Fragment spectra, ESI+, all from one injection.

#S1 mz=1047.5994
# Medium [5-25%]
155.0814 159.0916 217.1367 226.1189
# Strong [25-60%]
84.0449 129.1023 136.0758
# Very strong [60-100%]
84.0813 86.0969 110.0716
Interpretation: Small ions: 110.0716 C5H8N3+, 86.0969 C5H12N+, 84.0813 C5H10N+, 84.0449 C4H6NO+. Commonly read as 110.0716 (histidine immonium), 86.0969 (leucine or isoleucine immonium), 84.0813 (lysine or pipecolate immonium), though other structures fit. RT = 11.6 min

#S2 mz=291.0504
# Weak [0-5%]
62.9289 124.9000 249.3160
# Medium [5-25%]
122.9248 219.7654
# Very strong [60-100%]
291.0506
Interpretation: Reads as inorganic or metal-containing ion. (p = 0.65). RT = 11.6 min

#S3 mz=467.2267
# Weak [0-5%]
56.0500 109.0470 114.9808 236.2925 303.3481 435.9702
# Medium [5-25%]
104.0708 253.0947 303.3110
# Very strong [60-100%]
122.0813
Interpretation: Small ions: 122.0813 C4H12NO3+, 104.0708 C4H10NO2+. RT = 11.5 min

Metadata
Instrument: Q Exactive HF
Run type: blank
Dataset: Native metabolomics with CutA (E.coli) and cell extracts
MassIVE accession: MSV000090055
